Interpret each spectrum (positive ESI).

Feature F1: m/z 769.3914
strong (>30%): 74.097 [C4H12N+] 95.086 [C7H11+] 107.086 [C8H11+] 123.081 [C8H11O+] 151.075 [C9H11O2+] 272.056 [C14H10NO5+]
medium (5-30%): 109.065 [C7H9O+] 135.080 [C9H11O+] 163.112 [C11H15O+] 179.107 [C11H15O2+]
-> Tentatively CCCNCc1c2c(O)c3c(O)c(C)c4c(c3c1O)C(=O)C(C)(OC=CC(OC)C(C)C(OC(C)=O)C(C)C(O)C(C)C(O)C(C)C=CC=C(C)C(=O)N2)O4 or a related isomer (C41H56N2O12, [M+H]+). Retention 598 s.
Candidates for C41H56N2O12 [M+H]+, with the chance of each: CCN(CC)C(=O)COc1cc2c(O)c3c(O)c(C)c4c(c13)C(=O)C(C)(OC=CC(OC)C(C)C(O)C(C)C(O)C(C)C(O)C(C)C=CC=C(C)C(=O)N2)O4 (29%); CCCNCc1c2c(O)c3c(O)c(C)c4c(c3c1O)C(=O)C(C)(OC=CC(OC)C(C)C(OC(C)=O)C(C)C(O)C(C)C(O)C(C)C=CC=C(C)C(=O)N2)O4 (7%); something else (64%)

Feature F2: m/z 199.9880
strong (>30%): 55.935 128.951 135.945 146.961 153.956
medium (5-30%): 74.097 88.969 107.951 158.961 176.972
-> Likely inorganic or metal-containing ion. Retention 570 s.

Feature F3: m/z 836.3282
strong (>30%): 105.034 [C7H5O+]
medium (5-30%): 95.050 [C6H7O+] 118.065 [C8H8N+] 118.086 [C5H12NO2+] 122.060 [C7H8NO+] 133.101 [C10H13+] 240.103 [C15H14NO2+] 263.142 303.347 309.148 [C20H21O3+]
-> Ion formula C47H50NO13+; adduct and structure open. Retention 567 s.
Candidates, with the chance of each: Paclitaxel, CC(=O)OC1C(=O)C2(C)C(O)CC3OCC3(OC(C)=O)C2C(OC(=O)c2ccccc2)C2(O)CC(OC(=O)C(O)C(NC(=O)c3ccccc3)c3ccccc3)C(C)=C1C2(C)C as [M+H-H2O]+ (22%); CC(=O)OC1C(=O)C23CC2CC2OCC2(OC(C)=O)C3C(OC(=O)c2ccccc2)C2(O)CC(OC(=O)C(O)C(NC(=O)c3ccccc3)c3ccccc3)C(C)=C1C2(C)C as [M+H]+ (10%); C=C(C)C12CC(OC(=O)C(O)C(NC(=O)c3ccccc3)c3ccccc3)C(C)=C1C(OC(C)=O)C(=O)C1(C)C(C3COC(OC(C)=O)(C3)C1O)C2OC(=O)c1ccccc1 as [M+H]+ (6%); C=C(C)C12CC(OC(=O)C(O)C(NC(=O)c3ccccc3)c3ccccc3)C(C)=C1C(OC(C)=O)C(=O)C1(C)C(O)CC3OCC3(OC(C)=O)C1C2OC(=O)c1ccccc1 as [M+H]+ (6%); something else (56%)

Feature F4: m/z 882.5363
strong (>30%): 84.081 [C5H10N+] 93.070 [C7H9+] 105.070 [C8H9+] 107.086 [C8H11+] 119.086 [C9H11+] 130.086 [C6H12NO2+] 133.101 [C10H13+] 147.117 [C11H15+] 157.101 [C12H13+] 175.112 [C12H15O+]
-> Best ion formula, uncertain: C50H76NO12+. Retention 621 s.
Candidates, with the chance of each: COC1CC(CC(C)C2CC(=O)C(C)=CC(C)C(O)C(OC)C(=O)C(C)CC(C)C=CC=CC=C(C)C(O)CC3CCC(C)C(O)(O3)C(=O)C(=O)N3CCCCC3C(=O)O2)CCC1O as [M+H-H2O]+ (18%); COC1CC(CC(C)C2CC(=O)C(C)C=C(C)C(O)C(OC)C(=O)C(C)CC(C)C=CC=CC=C(C)C=CC3CCC(C)C(O)(O3)C(=O)C(=O)N3CCCCC3C(=O)O2)CCC1O as [M+H]+ (5%); 41-O-demethylrapamycin, COC1CC2CCC(C)C(O)(O2)C(=O)C(=O)N2CCCCC2C(=O)OC(C(C)CC2CCC(O)C(O)C2)CC(=O)C(C)C=C(C)C(O)C(OC)C(=O)C(C)CC(C)C=CC=CC=C1C as [M+H-H2O]+ (3%); something else (74%)

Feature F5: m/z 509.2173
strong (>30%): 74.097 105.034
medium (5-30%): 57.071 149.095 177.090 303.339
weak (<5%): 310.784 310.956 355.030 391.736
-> Ion formula C29H33O8+; adduct and structure open. This scan alone may not settle the call. Much of the strong signal is not assigned to this ion. Retention 567 s.

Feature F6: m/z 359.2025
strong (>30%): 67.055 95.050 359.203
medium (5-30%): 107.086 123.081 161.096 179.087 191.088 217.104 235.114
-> By mass alone: 123.081 C8H11O+, 107.086 C8H11+, 95.050 C6H7O+. Retention 558 s.

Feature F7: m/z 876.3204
strong (>30%): 105.034 [C7H5O+] 308.089 [C16H15NNaO4+] 531.199 [C29H32NaO8+]
medium (5-30%): 105.070 [C8H9+] 144.042 [C7H7NNaO+] 290.079 [C16H13NNaO3+] 409.162 [C22H26NaO6+] 469.182 591.220 [C31H36NaO10+]
weak (<5%): 133.065 [C9H9O+]
-> [M+Na]+ of C47H51NO14; best candidate, uncertain: Paclitaxel, CC(=O)OC1C(=O)C2(C)C(O)CC3OCC3(OC(C)=O)C2C(OC(=O)c2ccccc2)C2(O)CC(OC(=O)C(O)C(NC(=O)c3ccccc3)c3ccccc3)C(C)=C1C2(C)C. Retention 566 s.
Candidates for C47H51NO14 [M+Na]+, with the chance of each: Paclitaxel, CC(=O)OC1C(=O)C2(C)C(O)CC3OCC3(OC(C)=O)C2C(OC(=O)c2ccccc2)C2(O)CC(OC(=O)C(O)C(NC(=O)c3ccccc3)c3ccccc3)C(C)=C1C2(C)C (56%); CC(=O)OC1C(=O)C2(C)C(O)CC3OCC3(OC(=O)c3ccccc3)C2C(OC(C)=O)C2(O)CC(OC(=O)C(O)C(NC(=O)c3ccccc3)c3ccccc3)C(C)=C1C2(C)C (5%); CC(=O)OC1C(=O)C2(C)C(O)CC(OC(C)=O)C3(CO3)C2C(OC(=O)c2ccccc2)C2(O)CC(OC(=O)C(O)C(NC(=O)c3ccccc3)c3ccccc3)C(C)=C1C2(C)C (4%); something else (35%)

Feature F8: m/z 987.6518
strong (>30%): 74.097 [C4H12N+]
medium (5-30%): 84.081 [C5H10N+] 95.086 [C7H11+] 105.070 [C8H9+] 107.086 [C8H11+] 119.086 [C9H11+] 130.087 [C6H12NO2+] 133.101 [C10H13+] 147.117 [C11H15+] 175.112 [C12H15O+]
-> Tentatively CCOC1CCC(CC(C)C2CC(=O)C(C)C=C(C)C(OCC)C(OC)C(=O)C(C)CC(C)C=CC=CC=C(C)C(OC)CC3CCC(C)C(O)(O3)C(=O)C(=O)N3CCCCC3C(=O)O2)CC1OC or a related isomer (C55H87NO13, [M+NH4]+). Retention 620 s.
Candidates for C55H87NO13 [M+NH4]+, with the chance of each: CCCCOC1CCC(CC(C)C2CC(=O)C(C)C=C(C)C(O)C(OC)C(=O)C(C)CC(C)C=CC=CC=C(C)C(OC)CC3CCC(C)C(O)(O3)C(=O)C(=O)N3CCCCC3C(=O)O2)CC1OC (6%); CCOC1CCC(CC(C)C2CC(=O)C(C)C=C(C)C(OCC)C(OC)C(=O)C(C)CC(C)C=CC=CC=C(C)C(OC)CC3CCC(C)C(O)(O3)C(=O)C(=O)N3CCCCC3C(=O)O2)CC1OC (6%); C=C1C(C)CC(C)C=CC=CC=C(C)C(OC)CC2CCC(C)C(O)(O2)C(=O)C(=O)N2CCCCC2C(=O)OC(C(C)CC2CCC(OCCOC)C(OC)C2)CC(=O)C(C)C=C(C)C(O)C1OC (5%); CCCOC1CCC(CC(C)C2CC(=O)C(C)C=C(C)C(OC)C(OC)C(=O)C(C)CC(C)C=CC=CC=C(C)C(OC)CC3CCC(C)C(O)(O3)C(=O)C(=O)N3CCCCC3C(=O)O2)CC1OC (4%); something else (79%)

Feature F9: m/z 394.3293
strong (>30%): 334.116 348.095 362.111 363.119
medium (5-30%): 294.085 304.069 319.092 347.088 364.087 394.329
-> Ion formula C22H45NNaO3+; adduct and structure open. Another ion of the same compound would help confirm this. Much of the strong signal is not assigned to this ion. Retention 603 s.

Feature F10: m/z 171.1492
strong (>30%): 72.045 [C3H6NO+ (C6H13N lost)] 89.071 [C3H9N2O+ (C6H10 lost)] 171.149 [precursor]
medium (5-30%): 55.055 [C4H7+ (C5H12N2O lost)] 83.086 [C6H11+ (C3H8N2O lost)] 100.112 [C6H14N+ (C3H5NO lost)]
weak (<5%): 52.979 54.940 140.848 143.087
-> Likely formula C9H18N2O ([M+H]+, ion C9H19N2O+). Retention 604 s.
Candidates for C9H18N2O [M+H]+, with the chance of each: 3-Cyclohexyl-1,1-dimethylurea, CN(C)C(=O)NC1CCCCC1 (15%); something else (85%)

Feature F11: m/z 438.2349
strong (>30%): 70.066 [C4H8N+] 167.082 [C8H11N2O2+] 195.077 [C9H11N2O3+] 252.134 [C12H18N3O3+ (C8H14N2O3 lost)] 280.129 [C13H18N3O4+ (C7H14N2O2 lost)]
medium (5-30%): 141.102 [C7H13N2O+] 222.124 [C11H16N3O2+] 234.124 [C12H16N3O2+] 270.145 [C12H20N3O4+ (C8H12N2O2 lost)] 420.224 [C20H30N5O5+ (H2O lost)]
-> Likely formula C20H31N5O6 ([M+H]+, ion C20H32N5O6+). Retention 560 s.
Candidates for C20H31N5O6 [M+H]+, with the chance of each: CC1NC(=O)C(C)N(C)C(=O)C2CCCN2C(=O)C(N)COC(=O)C2CCCN2C1=O (23%); something else (77%)

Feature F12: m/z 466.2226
strong (>30%): 74.097 [C4H12N+] 393.134 [C23H21O6+ (C4H11N lost)]
medium (5-30%): 57.071 [C4H9+] 218.069 303.321 333.113 [C21H17O4+ (C6H15NO2 lost)] 347.091 361.108 362.115 [C22H18O5+•]
weak (<5%): 141.936
-> Likely formula C27H31NO6 ([M+H]+, ion C27H32NO6+). Retention 605 s.

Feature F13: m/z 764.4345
strong (>30%): 114.055 [C5H8NO2+] 121.065 [C8H9O+] 252.134 [C12H18N3O3+]
medium (5-30%): 84.081 [C5H10N+] 86.061 [C4H8NO+] 93.070 [C7H9+] 130.086 [C6H12NO2+] 280.129 [C13H18N3O4+] 383.229 [C18H31N4O5+] 452.250 [C21H34N5O6+]
-> Best ion formula, uncertain: C40H58N7O8+. Retention 572 s.

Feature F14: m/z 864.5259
strong (>30%): 84.081 [C5H10N+] 93.070 [C7H9+] 105.070 [C8H9+] 107.086 [C8H11+] 119.086 [C9H11+] 130.086 [C6H12NO2+] 133.101 [C10H13+] 147.117 [C11H15+] 157.101 [C12H13+] 175.112 [C12H15O+]
-> Best ion formula, uncertain: C50H74NO11+. Retention 619 s.
Candidates for C50H77NO13 [M+H-2H2O]+, with the chance of each: COC1CC(CC(C)C2CC(=O)C(C)C=C(C)C(O)C(OC)C(=O)C(C)CC(C)C=CC=CC=C(C)C(O)CC3CCC(C)C(O)(O3)C(=O)C(=O)N3CCCCC3C(=O)O2)CCC1O (17%); 41-O-demethylrapamycin, COC1CC2CCC(C)C(O)(O2)C(=O)C(=O)N2CCCCC2C(=O)OC(C(C)CC2CCC(O)C(O)C2)CC(=O)C(C)C=C(C)C(O)C(OC)C(=O)C(C)CC(C)C=CC=CC=C1C (3%); something else (80%)

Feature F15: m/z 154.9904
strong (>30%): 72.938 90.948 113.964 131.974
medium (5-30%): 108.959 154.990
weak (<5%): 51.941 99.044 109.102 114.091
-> Likely inorganic or metal-containing ion. Retention 563 s.

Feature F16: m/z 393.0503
strong (>30%): 232.977 [C9H7Cl2O3+ (C7H12O4 lost)]
medium (5-30%): 69.034 [C4H5O+] 75.045 [C3H7O2+] 125.060 [C7H9O2+] 198.008
weak (<5%): 83.050 101.060 [C5H9O2+] 115.076 143.070 214.966
-> Likely formula C16H18Cl2O7 ([M+H]+, ion C16H19Cl2O7+). Retention 588 s.
Candidates for C16H20Cl2O8 [M+H-H2O]+, with the chance of each: CCc1c(Cl)c(O)c(Cl)c(O)c1C(=O)OC1C(C)OC(O)C(OC)C1O (9%); CCc1c(Cl)c(O)c(Cl)c(O)c1C(=O)OC1C(O)C(C)OC(O)C1OC (5%); something else (86%)

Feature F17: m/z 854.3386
strong (>30%): 105.034 [C7H5O+] 122.060 [C7H8NO+]
medium (5-30%): 91.055 [C7H7+] 118.065 [C8H8N+] 133.065 [C9H9O+] 240.102 [C15H14NO2+]
weak (<5%): 105.070 [C8H9+] 121.065 [C8H9O+] 133.102 [C10H13+] 286.109 [C16H16NO4+]
-> [M+H]+ of C47H51NO14; best candidate, uncertain: Paclitaxel, CC(=O)OC1C(=O)C2(C)C(O)CC3OCC3(OC(C)=O)C2C(OC(=O)c2ccccc2)C2(O)CC(OC(=O)C(O)C(NC(=O)c3ccccc3)c3ccccc3)C(C)=C1C2(C)C. Retention 566 s.
Candidates for C47H51NO14 [M+H]+, with the chance of each: Paclitaxel, CC(=O)OC1C(=O)C2(C)C(O)CC3OCC3(OC(C)=O)C2C(OC(=O)c2ccccc2)C2(O)CC(OC(=O)C(O)C(NC(=O)c3ccccc3)c3ccccc3)C(C)=C1C2(C)C (53%); CC(=O)OC1C(=O)C2(C)C(O)CC3OCC3(OC(=O)c3ccccc3)C2C(OC(C)=O)C2(O)CC(OC(=O)C(O)C(NC(=O)c3ccccc3)c3ccccc3)C(C)=C1C2(C)C (5%); something else (42%)

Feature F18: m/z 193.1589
strong (>30%): 109.102 [C8H13+ (C5H8O lost)] 137.096 [C9H13O+ (C4H8 lost)] 193.159 [precursor]
medium (5-30%): 69.070 [C5H9+ (C8H12O lost)] 83.086 [C6H11+ (C7H10O lost)] 93.070 [C7H9+ (C6H12O lost)] 95.086 [C7H11+ (C6H10O lost)] 107.086 [C8H11+ (C5H10O lost)] 119.086 [C9H11+ (C4H10O lost)] 135.117 [C10H15+ (C3H6O lost)]
-> Likely formula C13H20O ([M+H]+, ion C13H21O+). Retention 588 s.
Candidates for C13H20O [M+H]+, with the chance of each: beta-ionone, CC(=O)C=CC1=C(C)CCCC1(C)C (29%); 2-methyl-3-(2,6,6-trimethylcyclohex-2-en-1-yl)prop-2-enal, CC(C=O)=CC1C(C)=CCCC1(C)C (4%); 3a,6-dimethyl-6a-propan-2-yl-3,4-dihydro-1H-pentalen-2-one, CC1=CCC2(C)CC(=O)CC12C(C)C (4%); CC(C)=C1CCC2(C)CC(=O)CC12C (3%); something else (60%)

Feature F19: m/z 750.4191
strong (>30%): 114.055 [C5H8NO2+] 121.065 [C8H9O+] 252.135 [C12H18N3O3+]
medium (5-30%): 70.066 [C4H8N+] 86.061 [C4H8NO+] 183.113 [C9H15N2O2+] 280.129 [C13H18N3O4+] 369.214 [C17H29N4O5+] 420.225 [C20H30N5O5+] 438.235 [C20H32N5O6+]
-> Best ion formula, uncertain: C39H56N7O8+. Retention 560 s.

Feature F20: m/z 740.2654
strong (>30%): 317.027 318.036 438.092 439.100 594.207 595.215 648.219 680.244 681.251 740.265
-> Losses from the precursor: C2H4O2 to 680.244, C6H10O4 to 594.207. Retention 599 s.

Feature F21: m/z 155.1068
strong (>30%): 67.055 [C5H7+ (C4H8O2 lost)] 109.102 [C8H13+ (CH2O2 lost)] 113.964 155.107 [precursor]
medium (5-30%): 55.055 [C4H7+ (C5H8O2 lost)] 69.071 [C5H9+ (C4H6O2 lost)] 72.938 81.070 [C6H9+ (C3H6O2 lost)] 90.948 131.974
-> Likely formula C9H14O2 ([M+H]+, ion C9H15O2+). Retention 597 s.

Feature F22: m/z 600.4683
strong (>30%): 89.060 [C4H9O2+] 133.086 [C6H13O3+]
medium (5-30%): 87.045 [C4H7O2+] 177.112 [C8H17O4+]
weak (<5%): 73.065 74.097 107.071 130.086 131.070 415.251
-> Likely Polidocanol, CCCCCCCCCCCCOCCOCCOCCOCCOCCOCCOCCOCCOCCO or a close isomer (C30H62O10, [M+NH4]+). Retention 622 s.
Candidates for C30H62O10 [M+NH4]+, with the chance of each: Polidocanol, CCCCCCCCCCCCOCCOCCOCCOCCOCCOCCOCCOCCOCCO (88%); something else (12%)

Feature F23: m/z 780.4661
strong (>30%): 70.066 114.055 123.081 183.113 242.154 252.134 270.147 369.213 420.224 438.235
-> By mass alone: 123.081 C8H11O+, 114.055 C5H8NO2+. Retention 573 s.

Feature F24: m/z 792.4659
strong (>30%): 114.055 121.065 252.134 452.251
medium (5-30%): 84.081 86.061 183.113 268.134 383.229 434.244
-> By mass alone: 121.065 C8H9O+, 114.055 C5H8NO2+, 86.061 C4H8NO+, 84.081 C5H10N+. Commonly read as 84.081 (lysine or pipecolate immonium), though other structures fit. Retention 574 s.

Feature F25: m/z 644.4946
strong (>30%): 89.060 [C4H9O2+] 133.086 [C6H13O3+]
medium (5-30%): 57.071 [C4H9+] 87.044 [C4H7O2+] 177.113 [C8H17O4+] 217.019 [C4H9O10+] 217.046 303.332
weak (<5%): 288.281 476.099
-> Tentatively CCCCCCCCCCCCOCCOCCOCCOCCOCCOCCOCCOCCOCCOCCO or a related isomer (C32H66O11, [M+NH4]+). Retention 622 s.
Candidates for C32H66O11 [M+NH4]+, with the chance of each: CCCCCCCCCCCCOCCOCCOCCOCCOCCOCCOCCOCCOCCOCCO (62%); something else (38%)

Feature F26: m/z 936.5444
strong (>30%): 409.235 [C24H34NaO4+] 936.544 [precursor]
medium (5-30%): 209.042 [C8H10NaO5+] 320.110 [C14H19NNaO6+] 345.203 [C19H30NaO4+] 381.240 [C23H34NaO3+] 427.245 [C24H36NaO5+] 441.261 [C25H38NaO5+] 453.224 [C25H34NaO6+] 607.397 [C36H56NaO6+]
-> [M+Na]+ of C51H79NO13, probably Rapamycin, COC1CC2CCC(C)C(O)(O2)C(=O)C(=O)N2CCCCC2C(=O)OC(C(C)CC2CCC(O)C(OC)C2)CC(=O)C(C)C=C(C)C(O)C(OC)C(=O)C(C)CC(C)C=CC=CC=C1C. Retention 618 s.
Candidates for C51H79NO13 [M+Na]+, with the chance of each: Rapamycin, COC1CC2CCC(C)C(O)(O2)C(=O)C(=O)N2CCCCC2C(=O)OC(C(C)CC2CCC(O)C(OC)C2)CC(=O)C(C)C=C(C)C(O)C(OC)C(=O)C(C)CC(C)C=CC=CC=C1C (71%); COC1CC2CCC(C)C(OC)(O2)C(=O)C(=O)N2CCCCC2C(=O)OC(C(C)CC2CCC(O)C(OC)C2)CC(=O)C(C)C=C(C)C(O)C(OC)C(=O)C(C)CCC=CC=CC=C1C (4%); COC1CC2CCC(C)C(O)(O2)C(=O)C(=O)N2CCCCC2C(=O)OC(C(C)CC2CCC(O)C(CO)C2)CC(=O)C(C)=CC(C)C(O)C(OC)C(=O)C(C)CC(C)C=CC=CC=C1C (3%); something else (22%)

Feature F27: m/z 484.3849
strong (>30%): 89.060 [C4H9O2+] 133.086 [C6H13O3+]
medium (5-30%): 57.071 [C4H9+] 71.086 [C5H11+] 73.066 [C4H9O+] 74.097 85.102 [C6H13+] 177.112 [C8H17O4+]
weak (<5%): 83.086 117.091 [C6H13O2+]
-> Tentatively CCCCCCCCCCOCCOCCOCCOCCOCCOCCOCCO or a related isomer (C24H50O8, [M+NH4]+). Retention 596 s.
Candidates for C24H50O8 [M+NH4]+, with the chance of each: CCCCCCCCCCOCCOCCOCCOCCOCCOCCOCCO (67%); something else (33%)

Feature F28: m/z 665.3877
strong (>30%): 665.385 [precursor]
medium (5-30%): 95.086 [C7H11+] 107.086 [C8H11+] 109.102 [C8H13+] 123.080 [C8H11O+] 151.076 [C9H11O2+] 218.267 273.064 447.272 [C24H40NaO6+] 647.374
-> Likely formula C34H58O11 ([M+Na]+, ion C34H58NaO11+). Retention 608 s.
Candidates for C34H58O11 [M+Na]+, with the chance of each: 3-O-Demethylmonensin B, CC1CC(C)C(O)(CO)OC1C1CC(C)C(C2(C)CCC(C3(C)CCC4(CC(O)C(C)C(C(C)C(O)C(C)C(=O)O)O4)O3)O2)O1 (7%); 2-Demethylmonensin B, COC(CC(=O)O)C(C)C1OC2(CCC(C)(C3CCC(C)(C4OC(C5OC(O)(CO)C(C)CC5C)CC4C)O3)O2)CC(O)C1C (3%); something else (90%)

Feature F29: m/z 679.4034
strong (>30%): 447.272 [C24H40NaO6+] 661.393 [C35H58NaO10+ (H2O lost)] 679.403 [precursor]
medium (5-30%): 429.262 [C24H38NaO5+] 465.282 [C24H42NaO7+] 487.303 [C27H44NaO6+ (C8H16O5 lost)] 567.367 585.380 [C35H53O7+ (H7NaO4 lost)] 643.380
weak (<5%): 527.334 [C30H48NaO6+ (C5H12O5 lost)]
-> Tentatively Monensin B, COC(C(C)C(=O)O)C(C)C1OC2(CCC(C)(C3CCC(C)(C4OC(C5OC(O)(CO)C(C)CC5C)CC4C)O3)O2)CC(O)C1C or a related isomer (C35H60O11, [M+Na]+). Retention 579 s.
Candidates for C35H60O11 [M+Na]+, with the chance of each: Monensin B, COC(C(C)C(=O)O)C(C)C1OC2(CCC(C)(C3CCC(C)(C4OC(C5OC(O)(CO)C(C)CC5C)CC4C)O3)O2)CC(O)C1C (25%); something else (75%)

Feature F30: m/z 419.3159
strong (>30%): 57.071 [C4H9+] 71.086 [C5H11+] 85.102 [C6H13+] 149.023 [C8H5O3+]
medium (5-30%): 95.050 [C6H7O+] 123.140 215.145 292.313 345.212 373.280
-> Likely formula C26H42O4 ([M+H]+, ion C26H43O4+). Class: Benzene and substituted derivatives. Retention 593 s.
Candidates for C26H42O4 [M+H]+, with the chance of each: Diisononyl phthalate, CC(C)CCCCCCOC(=O)c1ccccc1C(=O)OCCCCCCC(C)C (30%); Bis(3,5,5-trimethylhexyl) phthalate, CC(CCOC(=O)c1ccccc1C(=O)OCCC(C)CC(C)(C)C)CC(C)(C)C (5%); bis(2,4-dimethylheptyl) benzene-1,2-dicarboxylate, CCCC(C)CC(C)COC(=O)c1ccccc1C(=O)OCC(C)CC(C)CCC (3%); something else (62%)

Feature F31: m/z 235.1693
strong (>30%): 179.107 [C11H15O2+ (C4H8 lost)] 235.169 [precursor]
medium (5-30%): 57.071 [C4H9+ (C11H14O2 lost)]
weak (<5%): 95.086 [C7H11+ (C8H12O2 lost)] 121.100 123.044 [C7H7O2+ (C8H16 lost)] 163.075 217.195 219.138 224.276
-> [M+H]+ of C15H22O2; best candidate, uncertain: 3,5-Ditert-butyl-4-hydroxybenzaldehyde, CC(C)(C)c1cc(C=O)cc(C(C)(C)C)c1O. Retention 599 s.
Candidates for C15H22O2 [M+H]+, with the chance of each: 3,5-Ditert-butyl-4-hydroxybenzaldehyde, CC(C)(C)c1cc(C=O)cc(C(C)(C)C)c1O (59%); 3,5-Di-tert-butylsalicylaldehyde, CC(C)(C)c1cc(C=O)c(O)c(C(C)(C)C)c1 (6%); something else (35%)

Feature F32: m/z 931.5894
strong (>30%): 84.081 [C5H10N+ tetrahydropyridinium (piperidine type)] 93.070 [C7H9+] 95.086 [C7H11+] 105.070 [C8H9+] 107.086 [C8H11+] 119.086 [C9H11+] 130.087 [C6H12NO2+] 133.101 [C10H13+] 147.117 [C11H15+] 175.112 [C12H15O+]
-> [M+NH4]+ of C51H79NO13, probably Rapamycin, COC1CC2CCC(C)C(O)(O2)C(=O)C(=O)N2CCCCC2C(=O)OC(C(C)CC2CCC(O)C(OC)C2)CC(=O)C(C)C=C(C)C(O)C(OC)C(=O)C(C)CC(C)C=CC=CC=C1C. Retention 620 s.
Candidates for C51H79NO13 [M+NH4]+, with the chance of each: Rapamycin, COC1CC2CCC(C)C(O)(O2)C(=O)C(=O)N2CCCCC2C(=O)OC(C(C)CC2CCC(O)C(OC)C2)CC(=O)C(C)C=C(C)C(O)C(OC)C(=O)C(C)CC(C)C=CC=CC=C1C (78%); Seco Rapamycin, COC(CC1CCC(C)C(O)(C(=O)C(=O)N2CCCCC2C(=O)O)O1)C(C)=CC=CC=CC(C)CC(C)C(=O)C(OC)C(O)C(C)=CC(C)C(=O)C=CC(C)CC1CCC(O)C(OC)C1 (4%); something else (18%)

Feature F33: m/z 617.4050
strong (>30%): 107.086 [C8H11+] 125.096 [C8H13O+] 149.096 [C10H13O+]
medium (5-30%): 57.034 [C3H5O+] 109.101 [C8H13+] 123.081 [C8H11O+] 133.101 [C10H13+] 161.096 [C11H13O+] 167.107 [C10H15O2+] 189.127 [C13H17O+]
-> Best ion formula, uncertain: C36H57O8+. Retention 602 s.

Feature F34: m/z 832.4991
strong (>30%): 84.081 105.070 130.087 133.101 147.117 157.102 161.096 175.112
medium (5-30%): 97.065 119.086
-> By mass alone: 161.096 C11H13O+, 157.102 C12H13+, 147.117 C11H15+, 133.101 C10H13+, 130.087 C6H12NO2+, 119.086 C9H11+, 105.070 C8H9+, 97.065 C6H9O+, 84.081 C5H10N+. Commonly read as 84.081 (lysine or pipecolate immonium), though other structures fit. Retention 619 s.

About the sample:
Mass spectrometer: Q Exactive HF
Preparation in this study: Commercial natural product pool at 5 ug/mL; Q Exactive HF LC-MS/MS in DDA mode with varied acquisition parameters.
Material: commercial natural products pool
Dose: 5 ug/mL
Method: DDA, microscans 3
Project: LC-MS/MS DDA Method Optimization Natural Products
